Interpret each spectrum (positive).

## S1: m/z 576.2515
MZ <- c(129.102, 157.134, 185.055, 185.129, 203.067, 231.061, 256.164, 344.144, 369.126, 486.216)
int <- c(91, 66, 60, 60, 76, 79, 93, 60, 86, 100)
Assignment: No annotation. Elutes at 255 s.

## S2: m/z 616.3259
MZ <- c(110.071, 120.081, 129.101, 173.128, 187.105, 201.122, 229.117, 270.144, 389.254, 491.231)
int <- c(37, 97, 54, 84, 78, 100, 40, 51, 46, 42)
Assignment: Not annotated. Elutes at 260 s.

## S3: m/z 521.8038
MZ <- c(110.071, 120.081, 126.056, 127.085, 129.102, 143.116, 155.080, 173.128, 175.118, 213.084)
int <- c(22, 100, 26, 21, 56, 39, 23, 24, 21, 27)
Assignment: By mass alone: 126.056 C6H8NO2+. Elutes at 263 s.

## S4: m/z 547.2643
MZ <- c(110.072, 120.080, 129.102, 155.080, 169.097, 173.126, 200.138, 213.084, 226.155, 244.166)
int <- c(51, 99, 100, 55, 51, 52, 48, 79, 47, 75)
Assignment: Unknown. Elutes at 265 s.

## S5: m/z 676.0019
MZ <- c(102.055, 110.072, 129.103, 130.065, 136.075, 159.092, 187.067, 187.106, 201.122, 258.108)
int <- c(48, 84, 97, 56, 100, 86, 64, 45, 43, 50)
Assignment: By mass alone: 102.055 C4H8NO2+. Elutes at 267 s.

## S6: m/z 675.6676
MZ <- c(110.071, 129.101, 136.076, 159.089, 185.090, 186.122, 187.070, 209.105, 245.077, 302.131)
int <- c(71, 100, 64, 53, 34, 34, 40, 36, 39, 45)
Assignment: Not annotated. Elutes at 268 s.

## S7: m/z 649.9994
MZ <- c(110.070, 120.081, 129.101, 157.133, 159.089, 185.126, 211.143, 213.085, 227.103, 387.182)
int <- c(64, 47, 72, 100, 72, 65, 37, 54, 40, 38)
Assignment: No confident match or formula. Elutes at 269 s.

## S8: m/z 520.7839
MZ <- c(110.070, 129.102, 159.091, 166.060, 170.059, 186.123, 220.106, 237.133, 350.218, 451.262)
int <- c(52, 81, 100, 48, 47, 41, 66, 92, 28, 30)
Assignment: Unassigned. Elutes at 272 s.

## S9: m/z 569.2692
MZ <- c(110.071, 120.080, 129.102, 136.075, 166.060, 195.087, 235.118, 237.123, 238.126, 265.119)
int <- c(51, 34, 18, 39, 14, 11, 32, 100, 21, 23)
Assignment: No confident match or formula. Elutes at 272 s.

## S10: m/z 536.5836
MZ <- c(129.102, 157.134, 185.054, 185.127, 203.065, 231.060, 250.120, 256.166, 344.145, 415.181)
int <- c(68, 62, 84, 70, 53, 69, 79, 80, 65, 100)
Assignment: By mass alone: 157.134 C8H17N2O+. Elutes at 274 s.

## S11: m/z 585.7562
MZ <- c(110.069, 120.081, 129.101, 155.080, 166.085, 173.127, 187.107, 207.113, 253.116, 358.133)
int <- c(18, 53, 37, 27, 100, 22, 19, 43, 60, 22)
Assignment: No confident match or formula. Elutes at 275 s.

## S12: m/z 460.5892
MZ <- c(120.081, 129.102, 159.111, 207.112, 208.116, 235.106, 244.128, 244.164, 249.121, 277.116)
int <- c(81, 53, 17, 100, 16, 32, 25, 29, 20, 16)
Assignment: No annotation. Elutes at 276 s.

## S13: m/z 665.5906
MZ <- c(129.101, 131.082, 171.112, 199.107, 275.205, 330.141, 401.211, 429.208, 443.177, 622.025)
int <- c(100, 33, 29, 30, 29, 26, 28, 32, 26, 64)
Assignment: Not annotated. Elutes at 276 s.

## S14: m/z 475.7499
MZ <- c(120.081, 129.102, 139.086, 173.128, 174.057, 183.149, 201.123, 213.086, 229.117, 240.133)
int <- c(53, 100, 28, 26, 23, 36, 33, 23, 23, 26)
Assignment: Unknown. Elutes at 278 s.

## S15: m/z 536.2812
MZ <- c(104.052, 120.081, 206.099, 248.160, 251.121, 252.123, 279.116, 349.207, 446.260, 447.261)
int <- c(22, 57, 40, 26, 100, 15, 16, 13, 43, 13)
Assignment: No annotation. Elutes at 282 s.

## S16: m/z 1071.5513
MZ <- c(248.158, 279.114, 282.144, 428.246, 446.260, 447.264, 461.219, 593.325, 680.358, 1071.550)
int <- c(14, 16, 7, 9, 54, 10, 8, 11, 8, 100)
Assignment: [M+H]+ of C51H78N10O13S; a weak lead is CSCCC(N)C(=O)NC(Cc1ccccc1)C(=O)NC(CC(C)C)C(=O)NC(CO)C(=O)NC(Cc1ccccc1)C(=O)N1CCCC1C(=O)NC(C(=O)NC(C(=O)NC(CCCCN)C(=O)O)C(C)O)C(C)O or something close to it. (p = 0.50). Elutes at 282 s.

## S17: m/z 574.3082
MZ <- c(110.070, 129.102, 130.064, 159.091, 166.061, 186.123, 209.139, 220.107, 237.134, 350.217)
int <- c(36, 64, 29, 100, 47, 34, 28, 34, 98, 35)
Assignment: No annotation. Elutes at 283 s.

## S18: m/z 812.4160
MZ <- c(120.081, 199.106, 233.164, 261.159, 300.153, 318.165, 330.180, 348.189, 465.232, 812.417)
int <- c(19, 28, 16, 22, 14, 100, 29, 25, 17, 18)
ion <- c(NA, "C9H15N2O3+", "C14H21N2O+", "C15H21N2O2+", NA, NA, "C18H24N3O3+", NA, NA, "C40H58N7O11+ precursor")
Assignment: Best ion formula, uncertain: C40H58N7O11+. (p = 0.69). Elutes at 284 s.
Structure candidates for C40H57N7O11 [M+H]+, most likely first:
CC(C)CC(NC(=O)C(N)Cc1ccccc1)C(=O)NC(CO)C(=O)NC(Cc1ccccc1)C(=O)N1CCCC1C(=O)NC(C(=O)NC(C(=O)O)C(C)O)C(C)O (in silico) (0.13)
not listed (0.87)

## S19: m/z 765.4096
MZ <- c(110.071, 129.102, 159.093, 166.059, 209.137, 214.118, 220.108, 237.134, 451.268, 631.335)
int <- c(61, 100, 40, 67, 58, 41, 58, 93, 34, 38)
ion <- c("C5H8N3+", NA, "C10H11N2+", NA, NA, "C9H16N3O3+", "C11H14N3O2+", NA, NA, NA)
Assignment: Best ion formula, uncertain: C35H57N8O11+. This ion alone may not settle the call. (p = 0.56). Elutes at 284 s.

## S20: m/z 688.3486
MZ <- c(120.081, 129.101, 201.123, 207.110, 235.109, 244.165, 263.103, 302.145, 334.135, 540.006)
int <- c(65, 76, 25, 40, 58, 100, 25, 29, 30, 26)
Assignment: No annotation. Elutes at 284 s.

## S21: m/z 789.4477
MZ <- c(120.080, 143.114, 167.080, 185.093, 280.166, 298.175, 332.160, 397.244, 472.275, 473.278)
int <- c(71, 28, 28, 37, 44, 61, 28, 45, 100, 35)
ion <- c(NA, NA, NA, "C8H13N2O3+", "C14H22N3O3+", NA, NA, NA, NA, NA)
Assignment: C38H61N8O10+; most likely C38H60N8O10 as [M+H]+. No structure assigned. (p = 0.89). Elutes at 286 s.

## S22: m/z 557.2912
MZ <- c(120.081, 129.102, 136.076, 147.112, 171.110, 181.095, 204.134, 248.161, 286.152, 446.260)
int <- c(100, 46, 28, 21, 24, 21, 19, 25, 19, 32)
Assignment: No confident match or formula. Elutes at 298 s.

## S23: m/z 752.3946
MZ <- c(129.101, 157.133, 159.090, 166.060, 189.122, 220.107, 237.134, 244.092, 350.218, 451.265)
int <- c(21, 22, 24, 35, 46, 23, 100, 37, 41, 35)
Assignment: Unassigned. Elutes at 300 s.

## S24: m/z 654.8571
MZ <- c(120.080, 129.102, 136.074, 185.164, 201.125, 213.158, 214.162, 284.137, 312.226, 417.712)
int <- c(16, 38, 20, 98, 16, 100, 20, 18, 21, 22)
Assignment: Unassigned. Elutes at 303 s.

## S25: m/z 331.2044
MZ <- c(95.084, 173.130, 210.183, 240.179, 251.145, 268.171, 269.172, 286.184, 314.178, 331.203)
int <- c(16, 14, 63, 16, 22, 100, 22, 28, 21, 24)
ion <- c("C7H11+", NA, NA, "C14H26NS+", "C15H23OS+", "C15H26NOS+", NA, "C15H28NO2S+", "C16H28NO3S+", "C16H31N2O3S+ precursor")
Assignment: The ion is C16H31N2O3S+. Class: Carboxylic acids and derivatives. This scan alone may not settle the call. (p = 0.94). Elutes at 306 s.

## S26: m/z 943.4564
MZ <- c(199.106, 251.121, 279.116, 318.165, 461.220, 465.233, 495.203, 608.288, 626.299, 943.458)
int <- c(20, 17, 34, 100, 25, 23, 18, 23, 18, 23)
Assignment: Best ion formula, uncertain: C45H67N8O12S+. (p = 0.62). Elutes at 312 s.

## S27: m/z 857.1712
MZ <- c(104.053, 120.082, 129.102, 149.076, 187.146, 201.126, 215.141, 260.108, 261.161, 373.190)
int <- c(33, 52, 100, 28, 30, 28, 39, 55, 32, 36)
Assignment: No confident match or formula. Elutes at 321 s.

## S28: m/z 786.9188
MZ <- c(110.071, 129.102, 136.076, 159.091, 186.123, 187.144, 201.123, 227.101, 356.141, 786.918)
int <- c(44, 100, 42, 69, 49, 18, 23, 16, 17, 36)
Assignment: Unknown. Elutes at 324 s.

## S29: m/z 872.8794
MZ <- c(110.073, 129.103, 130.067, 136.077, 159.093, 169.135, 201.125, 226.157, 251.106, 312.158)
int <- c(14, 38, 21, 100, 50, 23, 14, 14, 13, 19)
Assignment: No confident match or formula. Elutes at 326 s.

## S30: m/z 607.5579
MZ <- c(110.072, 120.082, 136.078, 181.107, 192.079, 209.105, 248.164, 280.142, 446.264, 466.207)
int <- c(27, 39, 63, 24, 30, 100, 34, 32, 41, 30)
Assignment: No confident match or formula. Elutes at 326 s.

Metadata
Sample origin: Homo sapiens
Mass spectrometer: maXis
Method: aqueous extract, maXis
Material: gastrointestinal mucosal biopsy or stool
Project: Human dataset
Tags: Human, Gastrointestinal tract
MassIVE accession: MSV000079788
